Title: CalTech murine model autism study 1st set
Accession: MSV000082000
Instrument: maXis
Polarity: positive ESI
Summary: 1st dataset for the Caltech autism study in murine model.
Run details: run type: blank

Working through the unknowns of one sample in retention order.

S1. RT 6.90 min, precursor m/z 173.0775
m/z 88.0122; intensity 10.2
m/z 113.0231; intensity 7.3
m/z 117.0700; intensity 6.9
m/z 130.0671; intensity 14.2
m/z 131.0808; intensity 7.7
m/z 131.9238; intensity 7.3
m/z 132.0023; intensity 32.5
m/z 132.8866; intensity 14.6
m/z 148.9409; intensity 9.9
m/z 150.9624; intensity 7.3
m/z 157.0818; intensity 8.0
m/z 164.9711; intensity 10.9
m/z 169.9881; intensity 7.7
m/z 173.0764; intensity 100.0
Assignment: Not annotated.

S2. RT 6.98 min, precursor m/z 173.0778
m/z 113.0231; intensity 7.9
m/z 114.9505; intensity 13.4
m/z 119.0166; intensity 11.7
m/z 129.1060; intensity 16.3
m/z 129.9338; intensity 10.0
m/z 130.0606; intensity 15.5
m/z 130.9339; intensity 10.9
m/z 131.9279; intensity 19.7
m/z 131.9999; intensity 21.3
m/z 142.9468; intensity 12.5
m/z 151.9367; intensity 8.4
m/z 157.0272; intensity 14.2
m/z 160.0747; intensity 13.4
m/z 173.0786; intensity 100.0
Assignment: Unknown.

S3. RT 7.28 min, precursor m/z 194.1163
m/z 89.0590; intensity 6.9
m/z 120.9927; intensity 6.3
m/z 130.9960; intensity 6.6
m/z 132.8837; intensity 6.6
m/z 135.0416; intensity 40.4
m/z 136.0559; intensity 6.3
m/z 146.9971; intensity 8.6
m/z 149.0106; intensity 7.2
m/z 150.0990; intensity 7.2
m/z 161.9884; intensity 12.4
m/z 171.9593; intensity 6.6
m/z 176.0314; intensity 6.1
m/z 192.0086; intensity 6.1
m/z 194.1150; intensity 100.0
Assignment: Neutral losses: C3H9N to 135.0416.

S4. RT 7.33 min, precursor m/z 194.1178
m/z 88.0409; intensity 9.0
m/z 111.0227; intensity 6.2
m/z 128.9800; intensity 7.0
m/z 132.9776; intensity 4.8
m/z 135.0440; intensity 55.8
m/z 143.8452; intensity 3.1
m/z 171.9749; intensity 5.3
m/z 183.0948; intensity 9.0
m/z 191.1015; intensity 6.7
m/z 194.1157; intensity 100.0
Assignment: Neutral losses: C3H9N to 135.0440. Best ion formula, uncertain: C11H16NO2+. (p = 0.78)

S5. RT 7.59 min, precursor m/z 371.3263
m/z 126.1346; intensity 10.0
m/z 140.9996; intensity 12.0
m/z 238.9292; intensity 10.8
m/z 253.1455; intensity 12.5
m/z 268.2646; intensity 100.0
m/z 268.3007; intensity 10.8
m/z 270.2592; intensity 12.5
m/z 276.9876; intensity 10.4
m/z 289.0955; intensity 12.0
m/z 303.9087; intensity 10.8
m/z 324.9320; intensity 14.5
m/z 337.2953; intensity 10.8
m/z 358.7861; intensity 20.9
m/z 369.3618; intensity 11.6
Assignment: Best ion formula, uncertain: C21H43N2O3+.

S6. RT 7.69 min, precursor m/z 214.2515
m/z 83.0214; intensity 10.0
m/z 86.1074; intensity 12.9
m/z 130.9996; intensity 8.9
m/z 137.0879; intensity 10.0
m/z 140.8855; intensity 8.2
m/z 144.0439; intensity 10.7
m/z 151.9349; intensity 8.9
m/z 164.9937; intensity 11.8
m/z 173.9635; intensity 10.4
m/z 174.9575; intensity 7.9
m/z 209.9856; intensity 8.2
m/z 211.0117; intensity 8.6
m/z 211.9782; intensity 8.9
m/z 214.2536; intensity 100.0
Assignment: Best ion formula, uncertain: C14H32N+. A better scan would help confirm this.

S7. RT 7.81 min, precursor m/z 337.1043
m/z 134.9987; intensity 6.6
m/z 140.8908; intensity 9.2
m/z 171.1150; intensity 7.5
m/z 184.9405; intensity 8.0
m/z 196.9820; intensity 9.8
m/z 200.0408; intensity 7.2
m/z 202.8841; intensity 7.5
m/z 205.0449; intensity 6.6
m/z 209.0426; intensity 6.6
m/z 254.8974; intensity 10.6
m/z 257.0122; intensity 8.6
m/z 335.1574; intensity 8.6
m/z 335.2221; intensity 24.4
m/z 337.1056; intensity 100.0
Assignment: Best ion formula, uncertain: C18H18NaO5+. Another ion of the same compound would help confirm this.

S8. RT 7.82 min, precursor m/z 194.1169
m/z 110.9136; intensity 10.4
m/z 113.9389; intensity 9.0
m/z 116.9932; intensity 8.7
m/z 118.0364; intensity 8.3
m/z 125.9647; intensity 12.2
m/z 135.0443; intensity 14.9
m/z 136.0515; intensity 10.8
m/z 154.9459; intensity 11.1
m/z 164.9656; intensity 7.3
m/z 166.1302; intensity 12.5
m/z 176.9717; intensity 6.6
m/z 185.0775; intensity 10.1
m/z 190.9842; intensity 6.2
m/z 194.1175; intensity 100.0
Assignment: Neutral losses: C3H9N to 135.0443. Best ion formula, uncertain: C11H16NO2+.

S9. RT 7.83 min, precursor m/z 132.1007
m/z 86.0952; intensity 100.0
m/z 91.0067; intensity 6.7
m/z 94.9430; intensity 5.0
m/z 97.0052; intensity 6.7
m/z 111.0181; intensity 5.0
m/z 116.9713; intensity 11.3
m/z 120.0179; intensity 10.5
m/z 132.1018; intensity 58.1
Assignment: Neutral losses: CH2O2 to 86.0952. C6H14NO2+; most likely C6H13NO2 as [M+H]+. No structure assigned. A better scan would help confirm this. (p = 0.87).
Chance of each structure for C6H13NO2 [M+H]+: Leucine, CC(C)CC(N)C(=O)O (0.43); Isoleucine, CCC(C)C(N)C(=O)O (0.06); none of these (0.51)

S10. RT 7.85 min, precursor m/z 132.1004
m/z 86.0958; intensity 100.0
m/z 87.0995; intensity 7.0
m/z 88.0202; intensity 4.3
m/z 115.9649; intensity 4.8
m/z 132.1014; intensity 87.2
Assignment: Neutral losses: CH2O2 to 86.0958.

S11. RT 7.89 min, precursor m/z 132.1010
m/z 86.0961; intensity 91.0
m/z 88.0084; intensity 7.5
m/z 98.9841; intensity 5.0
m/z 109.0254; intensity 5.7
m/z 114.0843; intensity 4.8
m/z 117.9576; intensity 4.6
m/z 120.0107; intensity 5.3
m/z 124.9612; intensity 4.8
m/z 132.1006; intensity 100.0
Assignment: Neutral losses: CH2O2 to 86.0961. [M+H]+ of C6H13NO2; a weak lead is Leucine, CC(C)CC(N)C(=O)O or something close to it. A better scan would help confirm this. (p = 0.55).
Chance of each structure for C6H13NO2 [M+H]+: Leucine, CC(C)CC(N)C(=O)O (0.55); Isoleucine, CCC(C)C(N)C(=O)O (0.05); none of these (0.40)

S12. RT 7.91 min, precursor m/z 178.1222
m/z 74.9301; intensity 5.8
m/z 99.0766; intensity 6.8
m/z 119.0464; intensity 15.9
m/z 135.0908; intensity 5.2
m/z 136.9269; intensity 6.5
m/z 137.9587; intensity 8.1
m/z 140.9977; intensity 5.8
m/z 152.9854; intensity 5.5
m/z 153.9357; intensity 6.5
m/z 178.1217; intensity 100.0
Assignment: Best ion formula, uncertain: C11H16NO+.

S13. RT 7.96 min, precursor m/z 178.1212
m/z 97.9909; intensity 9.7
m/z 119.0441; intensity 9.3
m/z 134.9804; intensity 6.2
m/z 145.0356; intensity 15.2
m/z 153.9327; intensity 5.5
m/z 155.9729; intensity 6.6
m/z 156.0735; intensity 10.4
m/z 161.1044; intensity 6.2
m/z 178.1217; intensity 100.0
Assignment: Best ion formula, uncertain: C11H16NO+. A better scan would help confirm this.

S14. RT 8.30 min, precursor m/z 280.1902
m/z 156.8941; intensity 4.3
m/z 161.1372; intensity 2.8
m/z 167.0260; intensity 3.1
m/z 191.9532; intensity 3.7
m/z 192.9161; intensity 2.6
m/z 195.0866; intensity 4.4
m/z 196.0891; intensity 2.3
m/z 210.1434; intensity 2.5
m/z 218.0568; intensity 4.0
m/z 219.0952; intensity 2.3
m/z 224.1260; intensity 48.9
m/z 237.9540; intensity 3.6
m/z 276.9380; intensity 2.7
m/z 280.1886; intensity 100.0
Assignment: Neutral losses: C4H8 to 224.1260. C16H26NO3+; most likely C16H25NO3 as [M+H]+. No structure assigned. (p = 0.74)

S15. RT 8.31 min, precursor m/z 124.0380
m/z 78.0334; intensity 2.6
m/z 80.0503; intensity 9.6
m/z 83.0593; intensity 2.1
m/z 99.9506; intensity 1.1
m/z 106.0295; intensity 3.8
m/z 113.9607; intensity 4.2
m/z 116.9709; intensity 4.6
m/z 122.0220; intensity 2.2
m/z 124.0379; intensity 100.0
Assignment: Neutral losses: CH2O2 to 78.0334.

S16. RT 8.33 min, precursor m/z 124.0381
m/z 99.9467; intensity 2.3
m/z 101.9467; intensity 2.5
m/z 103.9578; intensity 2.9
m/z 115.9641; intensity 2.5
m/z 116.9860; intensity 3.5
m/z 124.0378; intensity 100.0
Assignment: Best ion formula, uncertain: C6H6NO2+. A better scan would help confirm this.

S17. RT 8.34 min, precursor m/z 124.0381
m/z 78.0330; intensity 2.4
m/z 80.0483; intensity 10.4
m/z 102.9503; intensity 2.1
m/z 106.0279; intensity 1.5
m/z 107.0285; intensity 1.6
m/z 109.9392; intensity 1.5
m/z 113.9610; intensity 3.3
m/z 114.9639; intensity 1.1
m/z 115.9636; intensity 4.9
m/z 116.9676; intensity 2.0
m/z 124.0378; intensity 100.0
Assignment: Neutral losses: H2O to 106.0279, CO2 to 80.0483, CH2O2 to 78.0330. C6H6NO2+; most likely C6H5NO2 as [M+H]+. No structure assigned.

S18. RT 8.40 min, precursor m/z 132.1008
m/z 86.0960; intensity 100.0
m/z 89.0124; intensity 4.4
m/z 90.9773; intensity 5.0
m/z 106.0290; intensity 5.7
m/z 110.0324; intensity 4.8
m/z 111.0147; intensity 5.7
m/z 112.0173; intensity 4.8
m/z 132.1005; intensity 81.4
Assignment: Neutral losses: CH2O2 to 86.0960. Best ion formula, uncertain: C6H14NO2+. A better scan would help confirm this. (p = 0.74).
Chance of each structure for C6H13NO2 [M+H]+: Leucine, CC(C)CC(N)C(=O)O (0.35); Isoleucine, CCC(C)C(N)C(=O)O (0.04); none of these (0.61)

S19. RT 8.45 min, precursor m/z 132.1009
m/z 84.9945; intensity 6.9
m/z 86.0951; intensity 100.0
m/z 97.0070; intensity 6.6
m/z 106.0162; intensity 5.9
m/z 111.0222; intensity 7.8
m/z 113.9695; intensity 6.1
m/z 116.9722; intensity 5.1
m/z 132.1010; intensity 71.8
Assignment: Neutral losses: CH2O2 to 86.0951. C6H14NO2+; most likely C6H13NO2 as [M+H]+. No structure assigned. A better scan would help confirm this. (p = 0.93).
Chance of each structure for C6H13NO2 [M+H]+: Leucine, CC(C)CC(N)C(=O)O (0.48); Isoleucine, CCC(C)C(N)C(=O)O (0.06); none of these (0.46)

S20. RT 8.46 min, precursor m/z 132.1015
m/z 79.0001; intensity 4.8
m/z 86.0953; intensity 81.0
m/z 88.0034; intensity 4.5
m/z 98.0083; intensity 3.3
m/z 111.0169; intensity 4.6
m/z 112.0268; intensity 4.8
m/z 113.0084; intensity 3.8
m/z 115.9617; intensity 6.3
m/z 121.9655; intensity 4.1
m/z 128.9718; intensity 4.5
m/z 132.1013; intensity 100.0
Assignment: Neutral losses: CH2O2 to 86.0953. C6H14NO2+; most likely C6H13NO2 as [M+H]+. No structure assigned. Class: Carboxylic acids and derivatives. A better scan would help confirm this. (p = 0.92).
Chance of each structure for C6H13NO2 [M+H]+: Leucine, CC(C)CC(N)C(=O)O (0.16); Isoleucine, CCC(C)C(N)C(=O)O (0.03); none of these (0.81)

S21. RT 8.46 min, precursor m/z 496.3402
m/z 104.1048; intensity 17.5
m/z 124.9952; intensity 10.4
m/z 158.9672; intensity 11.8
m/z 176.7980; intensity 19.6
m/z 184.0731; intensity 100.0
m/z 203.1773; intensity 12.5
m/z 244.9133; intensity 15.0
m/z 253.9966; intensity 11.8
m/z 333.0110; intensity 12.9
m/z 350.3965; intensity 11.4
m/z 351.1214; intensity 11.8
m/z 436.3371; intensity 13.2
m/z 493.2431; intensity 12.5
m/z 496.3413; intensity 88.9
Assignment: Best ion formula, uncertain: C24H51NO7P+. (p = 0.85)

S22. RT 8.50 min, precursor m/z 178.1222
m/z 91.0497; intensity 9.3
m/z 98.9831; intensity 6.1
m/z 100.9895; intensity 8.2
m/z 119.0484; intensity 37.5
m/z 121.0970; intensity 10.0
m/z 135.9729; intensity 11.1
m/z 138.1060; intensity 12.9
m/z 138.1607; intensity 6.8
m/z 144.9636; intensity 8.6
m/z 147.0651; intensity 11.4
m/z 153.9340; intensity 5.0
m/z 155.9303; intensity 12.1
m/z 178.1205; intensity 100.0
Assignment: Neutral losses: C3H9N to 119.0484. Composition C11H16NO+; not identified further.

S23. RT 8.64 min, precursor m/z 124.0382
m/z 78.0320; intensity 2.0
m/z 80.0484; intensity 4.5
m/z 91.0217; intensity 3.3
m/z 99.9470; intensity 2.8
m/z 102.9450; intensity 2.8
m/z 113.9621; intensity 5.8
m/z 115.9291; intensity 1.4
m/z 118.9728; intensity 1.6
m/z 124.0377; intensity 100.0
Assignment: Neutral losses: CO2 to 80.0484, CH2O2 to 78.0320. Best ion formula, uncertain: C6H6NO2+. A better scan would help confirm this.

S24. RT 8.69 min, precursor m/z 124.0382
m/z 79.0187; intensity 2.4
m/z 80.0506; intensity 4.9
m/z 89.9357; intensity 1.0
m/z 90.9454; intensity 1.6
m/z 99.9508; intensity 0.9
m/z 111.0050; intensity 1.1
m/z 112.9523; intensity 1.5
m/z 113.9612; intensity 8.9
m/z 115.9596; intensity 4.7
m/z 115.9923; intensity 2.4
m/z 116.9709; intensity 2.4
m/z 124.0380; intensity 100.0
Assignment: Best ion formula, uncertain: C6H6NO2+. A better scan would help confirm this.

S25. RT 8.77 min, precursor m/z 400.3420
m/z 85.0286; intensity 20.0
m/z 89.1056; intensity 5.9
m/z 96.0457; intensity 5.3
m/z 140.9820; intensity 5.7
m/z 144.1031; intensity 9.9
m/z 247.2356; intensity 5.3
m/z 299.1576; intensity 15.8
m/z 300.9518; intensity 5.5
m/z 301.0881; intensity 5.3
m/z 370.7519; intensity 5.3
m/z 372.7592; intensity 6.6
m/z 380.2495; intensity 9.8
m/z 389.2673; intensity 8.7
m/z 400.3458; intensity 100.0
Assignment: Not annotated.

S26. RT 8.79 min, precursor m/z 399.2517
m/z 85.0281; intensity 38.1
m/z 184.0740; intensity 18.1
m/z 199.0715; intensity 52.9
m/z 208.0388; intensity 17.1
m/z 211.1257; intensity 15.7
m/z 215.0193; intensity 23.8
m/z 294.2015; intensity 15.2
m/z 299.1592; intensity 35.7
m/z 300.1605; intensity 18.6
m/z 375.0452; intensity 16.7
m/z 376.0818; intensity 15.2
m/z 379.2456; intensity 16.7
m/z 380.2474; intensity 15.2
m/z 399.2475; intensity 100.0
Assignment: Neutral losses: HF to 379.2456.

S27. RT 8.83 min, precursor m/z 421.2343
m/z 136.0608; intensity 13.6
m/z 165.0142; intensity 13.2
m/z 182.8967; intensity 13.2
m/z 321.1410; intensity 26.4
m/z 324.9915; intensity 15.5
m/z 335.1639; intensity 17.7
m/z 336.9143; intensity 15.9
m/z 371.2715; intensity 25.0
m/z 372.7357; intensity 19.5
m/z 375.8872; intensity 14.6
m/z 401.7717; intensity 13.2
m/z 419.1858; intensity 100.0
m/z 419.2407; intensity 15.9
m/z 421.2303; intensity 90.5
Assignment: Best ion formula, uncertain: C18H39NaO7P+. A better scan would help confirm this. Some main peaks are unassigned, so the spectrum may be mixed.

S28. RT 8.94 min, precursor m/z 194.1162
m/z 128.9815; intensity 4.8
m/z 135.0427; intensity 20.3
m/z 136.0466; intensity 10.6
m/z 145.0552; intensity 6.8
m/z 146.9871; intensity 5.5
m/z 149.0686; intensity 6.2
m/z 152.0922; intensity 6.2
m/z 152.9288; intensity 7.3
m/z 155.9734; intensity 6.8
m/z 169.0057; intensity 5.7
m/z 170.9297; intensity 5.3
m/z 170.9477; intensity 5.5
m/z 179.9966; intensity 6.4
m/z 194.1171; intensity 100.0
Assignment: Neutral losses: C3H9N to 135.0427. Composition C11H16NO2+; not identified further. A better scan would help confirm this.

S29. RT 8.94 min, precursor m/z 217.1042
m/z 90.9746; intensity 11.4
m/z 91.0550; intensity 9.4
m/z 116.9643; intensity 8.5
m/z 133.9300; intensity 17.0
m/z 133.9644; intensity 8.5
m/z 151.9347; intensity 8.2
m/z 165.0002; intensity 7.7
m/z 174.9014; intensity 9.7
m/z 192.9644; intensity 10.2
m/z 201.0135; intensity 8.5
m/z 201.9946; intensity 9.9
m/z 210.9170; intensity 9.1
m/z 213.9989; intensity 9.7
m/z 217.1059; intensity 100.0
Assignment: Reads as inorganic or metal-containing ion. A better scan would help confirm this. (p = 0.77)
